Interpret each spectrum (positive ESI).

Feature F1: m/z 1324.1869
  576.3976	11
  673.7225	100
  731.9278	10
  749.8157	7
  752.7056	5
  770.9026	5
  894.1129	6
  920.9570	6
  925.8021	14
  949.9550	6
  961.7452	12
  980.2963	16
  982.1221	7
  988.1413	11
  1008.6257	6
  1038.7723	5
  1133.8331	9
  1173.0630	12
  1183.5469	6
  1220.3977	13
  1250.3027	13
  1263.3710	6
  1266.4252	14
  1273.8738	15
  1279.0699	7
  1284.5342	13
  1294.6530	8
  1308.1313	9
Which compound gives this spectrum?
Ion formula probably C90H156NaO4+. This ion alone may not settle the call. Some main peaks are unassigned, so the spectrum may be mixed. RT = 29.4 min

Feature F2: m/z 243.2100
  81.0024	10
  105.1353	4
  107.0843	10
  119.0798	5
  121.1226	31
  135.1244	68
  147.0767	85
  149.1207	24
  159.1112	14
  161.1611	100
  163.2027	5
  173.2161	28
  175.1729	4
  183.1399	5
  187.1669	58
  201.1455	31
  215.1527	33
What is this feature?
Composition C18H27+; not identified further. A better scan would help confirm this. Some main peaks are unassigned, so the spectrum may be mixed. RT = 29.4 min

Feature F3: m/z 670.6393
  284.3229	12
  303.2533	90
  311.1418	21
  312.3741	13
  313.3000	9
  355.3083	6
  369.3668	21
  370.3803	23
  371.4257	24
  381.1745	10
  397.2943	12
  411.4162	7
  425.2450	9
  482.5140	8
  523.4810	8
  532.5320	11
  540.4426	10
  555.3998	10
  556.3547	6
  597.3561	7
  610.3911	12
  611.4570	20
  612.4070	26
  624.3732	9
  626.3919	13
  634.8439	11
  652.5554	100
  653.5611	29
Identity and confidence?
Ion formula probably C45H82NO2+. The selected precursor is its M+2 isotope peak. RT = 29.4 min

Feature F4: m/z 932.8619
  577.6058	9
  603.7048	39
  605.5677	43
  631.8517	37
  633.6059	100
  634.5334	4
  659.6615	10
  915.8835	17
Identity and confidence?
Ion formula probably C59H114NO6+. RT = 29.4 min

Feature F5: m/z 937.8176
  603.6813	4 C43H87+
  625.6782	53
  626.6393	9
  627.6711	20
  633.7057	9
  653.7621	21
  655.6752	100
  656.6440	14
  681.7041	4
Best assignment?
Ion C59H110NaO6+, likely [M+Na]+ of C59H110O6; structure open. Class: Glycerolipids. A better scan would help confirm this. RT = 29.5 min

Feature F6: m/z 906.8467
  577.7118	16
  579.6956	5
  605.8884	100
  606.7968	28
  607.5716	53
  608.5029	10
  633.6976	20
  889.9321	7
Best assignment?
Composition C57H112NO6+; not identified further. A better scan would help confirm this. RT = 29.5 min

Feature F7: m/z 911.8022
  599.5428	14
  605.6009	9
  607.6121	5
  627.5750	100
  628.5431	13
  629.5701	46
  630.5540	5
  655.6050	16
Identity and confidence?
Composition C57H108NaO6+; not identified further. A better scan would help confirm this. RT = 29.5 min

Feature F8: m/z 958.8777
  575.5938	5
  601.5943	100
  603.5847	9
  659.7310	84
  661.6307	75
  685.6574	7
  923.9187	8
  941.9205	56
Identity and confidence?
Ion formula probably C61H116NO6+. A better scan would help confirm this. RT = 29.5 min

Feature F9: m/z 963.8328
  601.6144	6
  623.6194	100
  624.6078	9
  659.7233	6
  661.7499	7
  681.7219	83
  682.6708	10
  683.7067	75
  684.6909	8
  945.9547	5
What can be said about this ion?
Composition C61H112NaO6+; not identified further. A better scan would help confirm this. RT = 29.6 min

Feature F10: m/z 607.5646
  95.0853	45 C7H11+
  96.0885	2
  97.1009	22 C7H13+
  109.1010	34 C8H13+
  111.1167	13 C8H15+
  121.1012	3 C9H13+
  123.1168	20 C9H15+
  125.1324	3 C9H17+
  135.1169	3 C10H15+
  137.1325	10 C10H17+
  151.1482	4 C11H19+
  165.1637	3 C12H21+
  239.2371	3 C16H31O+
  249.2577	4 C18H33+
  265.2532	2 C18H33O+
  267.2683	10 C18H35O+
  439.2055	2
  495.2654	6
  607.5648	100 precursor
Annotation?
Composition C39H75O4+; not identified further. Class: Glycerolipids. RT = 29.6 min

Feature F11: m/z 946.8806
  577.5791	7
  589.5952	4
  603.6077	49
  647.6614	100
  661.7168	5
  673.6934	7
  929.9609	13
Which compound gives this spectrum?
Composition C60H116NO6+; not identified further. A better scan would help confirm this. RT = 29.9 min

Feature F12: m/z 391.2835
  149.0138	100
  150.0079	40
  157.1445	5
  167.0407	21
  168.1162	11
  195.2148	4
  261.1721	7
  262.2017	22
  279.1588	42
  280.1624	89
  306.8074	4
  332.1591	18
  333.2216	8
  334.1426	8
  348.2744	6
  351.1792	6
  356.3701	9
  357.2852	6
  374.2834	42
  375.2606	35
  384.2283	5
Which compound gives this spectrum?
Ion C24H39O4+, likely [M+H]+ of C24H38O4; structure open. Some main peaks are unassigned, so the spectrum may be mixed. RT = 29.9 min

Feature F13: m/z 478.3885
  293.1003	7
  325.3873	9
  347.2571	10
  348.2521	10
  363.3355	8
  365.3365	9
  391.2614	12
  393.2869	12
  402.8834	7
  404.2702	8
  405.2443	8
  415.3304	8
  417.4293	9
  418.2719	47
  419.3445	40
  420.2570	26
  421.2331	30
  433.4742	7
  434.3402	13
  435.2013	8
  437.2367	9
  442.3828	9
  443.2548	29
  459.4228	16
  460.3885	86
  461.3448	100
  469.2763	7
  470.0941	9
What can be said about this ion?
Ion formula probably C29H52NO4+. RT = 30.2 min

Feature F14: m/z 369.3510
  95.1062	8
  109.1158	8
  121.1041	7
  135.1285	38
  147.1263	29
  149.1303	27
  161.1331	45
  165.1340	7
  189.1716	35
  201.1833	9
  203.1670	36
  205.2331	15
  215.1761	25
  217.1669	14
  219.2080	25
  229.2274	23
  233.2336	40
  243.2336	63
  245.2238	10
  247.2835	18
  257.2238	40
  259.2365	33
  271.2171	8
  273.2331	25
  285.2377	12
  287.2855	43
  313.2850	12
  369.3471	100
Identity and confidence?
Fragments with one fitting formula: 161.1331 C12H17+. No formula scored well. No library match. RT = 30.4 min

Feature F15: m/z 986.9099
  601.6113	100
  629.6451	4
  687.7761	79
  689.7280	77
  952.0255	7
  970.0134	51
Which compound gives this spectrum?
Ion formula probably C63H120NO6+. RT = 30.4 min

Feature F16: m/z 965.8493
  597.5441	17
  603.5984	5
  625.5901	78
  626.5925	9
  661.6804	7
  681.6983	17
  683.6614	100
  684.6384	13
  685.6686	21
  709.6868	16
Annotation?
Composition C61H114NaO6+; not identified further. A better scan would help confirm this. RT = 30.5 min

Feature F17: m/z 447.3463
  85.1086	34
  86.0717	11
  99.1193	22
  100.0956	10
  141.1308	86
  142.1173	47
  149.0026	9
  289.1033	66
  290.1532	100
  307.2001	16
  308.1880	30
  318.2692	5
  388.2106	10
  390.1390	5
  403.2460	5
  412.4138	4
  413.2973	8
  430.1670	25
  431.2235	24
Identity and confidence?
Ion formula probably C28H47O4+. A better scan would help confirm this. Some main peaks are unassigned, so the spectrum may be mixed. RT = 30.6 min

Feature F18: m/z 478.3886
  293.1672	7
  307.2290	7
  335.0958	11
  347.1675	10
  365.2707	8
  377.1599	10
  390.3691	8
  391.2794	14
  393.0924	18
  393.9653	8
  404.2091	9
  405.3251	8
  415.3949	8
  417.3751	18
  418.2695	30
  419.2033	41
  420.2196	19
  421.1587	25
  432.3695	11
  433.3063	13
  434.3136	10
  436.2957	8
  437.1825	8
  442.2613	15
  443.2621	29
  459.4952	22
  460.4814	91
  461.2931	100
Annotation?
Ion formula probably C29H52NO4+. RT = 30.8 min

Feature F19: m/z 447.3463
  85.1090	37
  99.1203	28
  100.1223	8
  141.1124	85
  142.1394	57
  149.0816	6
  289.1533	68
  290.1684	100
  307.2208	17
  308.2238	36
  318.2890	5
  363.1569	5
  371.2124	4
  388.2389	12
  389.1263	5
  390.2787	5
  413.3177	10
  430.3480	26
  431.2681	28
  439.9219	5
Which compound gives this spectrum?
Ion formula probably C28H47O4+. A better scan would help confirm this. Some main peaks are unassigned, so the spectrum may be mixed. RT = 31.0 min

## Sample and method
Sample origin: Homo sapiens
Instrument: LTQ Velos ETD
Study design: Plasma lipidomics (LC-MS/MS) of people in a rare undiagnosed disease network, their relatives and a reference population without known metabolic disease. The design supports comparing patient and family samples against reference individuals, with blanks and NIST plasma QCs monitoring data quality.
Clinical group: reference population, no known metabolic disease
Material: blood plasma
Method: LC-MS/MS lipidomics positive mode
Data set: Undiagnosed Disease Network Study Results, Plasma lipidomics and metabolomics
Keywords: metabolomics, lipidomics, rare disease, undiagnosed diseases, plasma
Repository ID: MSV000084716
